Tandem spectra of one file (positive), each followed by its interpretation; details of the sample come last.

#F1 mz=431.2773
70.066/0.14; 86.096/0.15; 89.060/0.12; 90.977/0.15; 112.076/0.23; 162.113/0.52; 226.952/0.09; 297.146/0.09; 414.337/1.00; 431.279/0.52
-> Fragments with one fitting formula: 162.113 C7H16NO3+, 112.076 C6H10NO+, 89.060 C4H9O2+, 86.096 C5H12N+, 70.066 C4H8N+. Commonly read as 86.096 (leucine or isoleucine immonium), though other structures fit. Eluted at 258 s.

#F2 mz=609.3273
70.065/0.09 C4H8N+; 72.081/0.05 C4H10N+; 84.081/0.05 C5H10N+; 86.096/0.15 C5H12N+; 120.081/0.07 C8H10N+; 124.076/0.11 C7H10NO+; 129.102/0.05 C6H13N2O+; 180.102/1.00 C10H14NO2+; 303.170/0.44 C17H23N2O3+
-> Tentative composition C33H45N4O7+. Eluted at 251 s.

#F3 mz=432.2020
70.065/0.28 C4H8N+; 72.081/0.13 C4H10N+; 84.044/0.13 C4H6NO+; 84.081/0.21 C5H10N+; 86.097/0.44 C5H12N+; 89.060/0.15 C4H9O2+; 120.081/0.23 C8H10N+; 129.102/0.14; 167.086/1.00 C13H11+; 370.176/0.16 C22H26O5+•
-> Tentative composition C23H30NO7+. Eluted at 212 s.

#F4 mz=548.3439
70.065/0.42 C4H8N+; 72.081/0.58 C4H10N+; 84.081/0.28 C5H10N+; 86.097/1.00 C5H12N+; 120.081/0.48 C8H10N+; 129.102/0.25 C6H13N2O+; 171.113/0.14 C8H15N2O2+; 185.165/0.15 C10H21N2O+; 270.181/0.20 C13H24N3O3+; 279.170/0.14 C15H23N2O3+
-> Ion C28H46N5O6+, likely [M+H]+ of C28H45N5O6; structure open. Eluted at 222 s.

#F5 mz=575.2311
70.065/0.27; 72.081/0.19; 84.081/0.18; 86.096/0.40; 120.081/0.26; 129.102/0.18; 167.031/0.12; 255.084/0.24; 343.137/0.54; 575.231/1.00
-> Fragments with one fitting formula: 120.081 C8H10N+, 86.096 C5H12N+, 84.081 C5H10N+, 72.081 C4H10N+, 70.065 C4H8N+. Commonly read as 120.081 (phenylalanine immonium), 86.096 (leucine or isoleucine immonium), 84.081 (lysine or pipecolate immonium), though other structures fit. Eluted at 226 s.

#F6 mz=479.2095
84.081/0.17 C5H10N+; 86.097/0.32 C5H12N+; 126.022/0.38; 238.123/1.00 C16H16NO+; 268.133/0.89 C17H18NO2+; 337.251/0.36; 380.331/0.15; 449.198/0.22 C27H30ClN2O2+ (loss of CH2O); 462.266/0.27; 479.212/0.40 precursor
-> Tentative composition C28H32ClN2O3+. Eluted at 250 s.
Ranked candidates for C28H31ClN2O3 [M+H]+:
CNC(=O)C(c1ccccc1)(c1ccccc1)C(O)CN1CCC(O)(c2ccc(Cl)cc2)CC1 (in silico), p=0.12
CNC(=O)C(CCN1CCC(O)(c2ccc(Cl)cc2)CC1)(c1ccccc1)c1ccccc1O (in silico), p=0.03
something else, p=0.85

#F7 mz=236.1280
104.071/0.07 C4H10NO2+; 105.070/0.05 C8H9+; 120.081/1.00 C8H10N+; 161.047/0.08; 166.086/0.51 C9H12NO2+ (loss of C4H6O); 170.052/0.06; 193.028/0.12; 202.033/0.11; 207.033/0.13; 231.061/0.08
-> Tentatively Phe-C4:0, CCCC(=O)NC(Cc1ccccc1)C(=O)O (C13H17NO3, [M+H]+). Eluted at 213 s.
Ranked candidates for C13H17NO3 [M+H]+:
Phe-C4:0, CCCC(=O)NC(Cc1ccccc1)C(=O)O, p=0.50
2-(2-methylpropanoylamino)-3-phenylpropanoic acid, CC(C)C(=O)NC(Cc1ccccc1)C(=O)O, p=0.18
something else, p=0.32

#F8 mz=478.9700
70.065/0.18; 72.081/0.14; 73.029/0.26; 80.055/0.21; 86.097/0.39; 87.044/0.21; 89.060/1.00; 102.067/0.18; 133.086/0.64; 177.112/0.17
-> Fragments with one fitting formula: 133.086 C6H13O3+, 89.060 C4H9O2+, 87.044 C4H7O2+, 86.097 C5H12N+, 73.029 C3H5O2+, 72.081 C4H10N+, 70.065 C4H8N+. Commonly read as 133.086 (polyethylene glycol unit), 89.060 (polyethylene glycol unit), 86.097 (leucine or isoleucine immonium), though other structures fit. Eluted at 232 s.

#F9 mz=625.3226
70.065/0.17 C4H8N+; 86.096/0.21 C5H12N+; 124.076/0.15 C7H10NO+; 301.155/0.18 C17H21N2O3+; 346.151/0.20 C15H24NO8+; 359.161/0.35 C19H23N2O5+; 377.171/1.00 C19H25N2O6+; 470.228/0.18 C25H32N3O6+; 482.227/0.18 C26H32N3O6+; 500.238/0.69 C26H34N3O7+
-> Ion C33H45N4O8+, likely [M+H]+ of C33H44N4O8; structure open. Eluted at 252 s.

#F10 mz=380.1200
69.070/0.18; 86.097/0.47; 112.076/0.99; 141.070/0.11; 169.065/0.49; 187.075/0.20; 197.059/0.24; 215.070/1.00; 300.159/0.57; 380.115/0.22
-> Fragments with one fitting formula: 141.070 C11H9+, 112.076 C6H10NO+, 86.097 C5H12N+, 69.070 C5H9+. Commonly read as 86.097 (leucine or isoleucine immonium), though other structures fit. Eluted at 256 s.

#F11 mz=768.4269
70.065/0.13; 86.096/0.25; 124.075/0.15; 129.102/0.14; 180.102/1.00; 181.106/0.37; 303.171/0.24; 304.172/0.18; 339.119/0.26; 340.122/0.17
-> Fragments with one fitting formula: 86.096 C5H12N+, 70.065 C4H8N+. Commonly read as 86.096 (leucine or isoleucine immonium), though other structures fit. Eluted at 238 s.

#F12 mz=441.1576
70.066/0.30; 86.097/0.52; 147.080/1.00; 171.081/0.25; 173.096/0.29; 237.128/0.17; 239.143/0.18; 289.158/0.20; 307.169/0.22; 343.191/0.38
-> Fragments with one fitting formula: 86.097 C5H12N+, 70.066 C4H8N+. Commonly read as 86.097 (leucine or isoleucine immonium), 70.066 (proline immonium), though other structures fit. Eluted at 222 s.

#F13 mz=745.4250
70.065/0.58 C4H8N+; 72.081/0.28 C4H10N+; 86.096/1.00 C5H12N+; 110.071/0.25 C5H8N3+; 129.102/0.23 C6H13N2O+; 159.092/0.43 C10H11N2+; 200.143/0.23 C14H18N+; 255.149/0.22 C16H19N2O+; 272.175/0.48 C16H22N3O+; 297.153/0.12
-> Tentative composition C36H57N8O9+. Eluted at 224 s.

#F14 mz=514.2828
70.065/0.50 C4H8N+; 72.081/0.38 C4H10N+; 86.097/0.87 C5H12N+; 126.022/0.38 C2H8NO3S+; 129.103/0.32; 154.123/0.38 C9H16NO+; 171.149/0.32; 335.237/1.00 C24H31O+; 353.248/0.55 C24H33O2+; 478.263/0.48 C26H40NO5S+ (loss of 2 H2O)
-> Ion C26H44NO7S+, likely [M+H]+ of C26H43NO7S; structure open. Likely class: Steroids and steroid derivatives. Eluted at 231 s.
Ranked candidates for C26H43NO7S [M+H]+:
7-oxo-taurodeoxycholate, CC(CCC(=O)NCCS(=O)(=O)O)C1CCC2C3C(=O)CC4CC(O)CCC4(C)C3CC(O)C12C, p=0.18
CC(CCC(=O)NCCS(=O)(=O)O)C1CCC2C3C(=O)C(O)C4CC(O)CCC4(C)C3CCC12C (in silico), p=0.04
CC(CCC(=O)NCCS(=O)(=O)O)C1CC(O)C2=C3CCC4CC(O)CCC4(C)C3CC(O)C21C (in silico), p=0.03
something else, p=0.75

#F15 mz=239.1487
59.050/0.04 C3H7O+; 73.029/0.04 C3H5O2+; 89.060/0.98 C4H9O2+; 90.977/0.10; 105.034/1.00 C7H5O+; 107.049/0.09 C7H7O+; 133.086/0.27 C6H13O3+; 163.075/0.73; 222.200/0.05; 239.149/0.06 precursor
-> Tentatively pentaethylene glycol, OCCOCCOCCOCCOCCO (C10H22O6, [M+H]+). Eluted at 249 s.
Ranked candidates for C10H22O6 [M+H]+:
pentaethylene glycol, OCCOCCOCCOCCOCCO, p=0.52
something else, p=0.48

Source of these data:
Organism: Homo sapiens
Mass spectrometer: Q Exactive
Preparation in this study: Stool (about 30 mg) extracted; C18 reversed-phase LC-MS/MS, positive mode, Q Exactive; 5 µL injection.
This injection: material: feces; method: C18 reversed-phase, positive mode, Q Exactive; clinical group: inflammatory bowel disease
Data set: SEED - Hyperbaric
Repository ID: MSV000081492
